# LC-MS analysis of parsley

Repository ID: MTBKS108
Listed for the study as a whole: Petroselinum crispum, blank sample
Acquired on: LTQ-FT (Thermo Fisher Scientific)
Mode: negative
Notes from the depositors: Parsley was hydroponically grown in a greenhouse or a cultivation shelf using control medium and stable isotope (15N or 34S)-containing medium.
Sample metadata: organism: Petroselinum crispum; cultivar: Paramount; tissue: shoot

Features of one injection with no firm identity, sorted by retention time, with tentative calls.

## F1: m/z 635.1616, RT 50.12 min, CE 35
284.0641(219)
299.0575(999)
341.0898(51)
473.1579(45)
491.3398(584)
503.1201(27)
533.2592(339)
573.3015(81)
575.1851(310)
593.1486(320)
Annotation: Best ion formula, uncertain: C29H31O16-.

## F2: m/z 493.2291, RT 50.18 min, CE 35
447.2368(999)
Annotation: Best ion formula, uncertain: C22H37O12-. This scan alone may not settle the call. Much of the strong signal is not assigned to this ion.

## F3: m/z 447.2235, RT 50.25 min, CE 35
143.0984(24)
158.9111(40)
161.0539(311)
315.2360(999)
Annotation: Best ion formula, uncertain: C21H35O10-. Another ion of the same compound would help confirm this. Much of the strong signal is not assigned to this ion.

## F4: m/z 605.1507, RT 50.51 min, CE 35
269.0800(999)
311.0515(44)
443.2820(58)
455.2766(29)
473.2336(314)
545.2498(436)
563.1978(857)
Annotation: Best ion formula, uncertain: C28H29O15-. This scan alone may not settle the call. Much of the strong signal is not assigned to this ion.

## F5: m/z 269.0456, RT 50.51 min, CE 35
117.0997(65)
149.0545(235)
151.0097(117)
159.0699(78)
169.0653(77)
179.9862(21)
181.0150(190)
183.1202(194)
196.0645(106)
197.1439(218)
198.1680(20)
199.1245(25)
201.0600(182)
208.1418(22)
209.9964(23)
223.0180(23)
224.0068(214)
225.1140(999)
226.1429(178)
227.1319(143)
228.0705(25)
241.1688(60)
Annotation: Best ion formula, uncertain: C15H9O5-.

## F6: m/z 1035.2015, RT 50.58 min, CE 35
473.2266(999) C37H29-
474.2675(745)
947.6741(35)
991.4984(109)
Annotation: Best ion formula, uncertain: C48H43O26-. This scan alone may not settle the call. Confidence 0.76.

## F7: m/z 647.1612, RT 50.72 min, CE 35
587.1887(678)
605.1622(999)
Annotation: Best ion formula, uncertain: C30H31O16-. This scan alone may not settle the call. Much of the strong signal is not assigned to this ion.

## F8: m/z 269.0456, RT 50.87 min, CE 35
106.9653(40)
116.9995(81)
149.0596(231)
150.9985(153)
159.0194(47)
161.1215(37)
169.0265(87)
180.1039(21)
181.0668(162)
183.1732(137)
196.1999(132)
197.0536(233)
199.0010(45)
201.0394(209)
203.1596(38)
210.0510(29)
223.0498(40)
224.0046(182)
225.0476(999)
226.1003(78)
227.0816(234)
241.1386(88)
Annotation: Best ion formula, uncertain: C15H9O5-. This scan alone may not settle the call.

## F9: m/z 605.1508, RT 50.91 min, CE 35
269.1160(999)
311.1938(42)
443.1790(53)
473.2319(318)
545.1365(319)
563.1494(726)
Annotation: Best ion formula, uncertain: C28H29O15-. This scan alone may not settle the call. Much of the strong signal is not assigned to this ion.

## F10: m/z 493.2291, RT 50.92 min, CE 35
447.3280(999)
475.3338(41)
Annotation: Best ion formula, uncertain: C22H37O12-. Another ion of the same compound would help confirm this. Much of the strong signal is not assigned to this ion.

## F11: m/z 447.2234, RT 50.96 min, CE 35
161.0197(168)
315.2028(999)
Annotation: Best ion formula, uncertain: C21H35O10-. This scan alone may not settle the call.

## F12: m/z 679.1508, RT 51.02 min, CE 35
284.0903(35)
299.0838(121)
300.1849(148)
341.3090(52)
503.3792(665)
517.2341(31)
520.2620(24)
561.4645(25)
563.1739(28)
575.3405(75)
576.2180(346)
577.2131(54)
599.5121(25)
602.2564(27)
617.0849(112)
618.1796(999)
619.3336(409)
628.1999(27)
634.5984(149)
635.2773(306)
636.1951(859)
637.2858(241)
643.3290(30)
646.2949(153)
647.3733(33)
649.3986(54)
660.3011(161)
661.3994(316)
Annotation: Best ion formula, uncertain: C30H31O18-. This scan alone may not settle the call. Much of the strong signal is not assigned to this ion.

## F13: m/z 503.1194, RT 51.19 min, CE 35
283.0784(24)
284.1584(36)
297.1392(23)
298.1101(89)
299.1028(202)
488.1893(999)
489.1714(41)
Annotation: Best ion formula, uncertain: C24H23O12-. This scan alone may not settle the call. Much of the strong signal is not assigned to this ion.

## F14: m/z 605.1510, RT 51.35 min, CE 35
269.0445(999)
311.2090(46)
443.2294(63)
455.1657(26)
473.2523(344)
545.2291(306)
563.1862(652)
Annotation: Best ion formula, uncertain: C28H29O15-. This scan alone may not settle the call. Much of the strong signal is not assigned to this ion.

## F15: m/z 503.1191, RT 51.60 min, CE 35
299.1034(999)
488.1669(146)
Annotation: Formula candidates: C18H24N4O11P- (score 0.29, explains 67%).
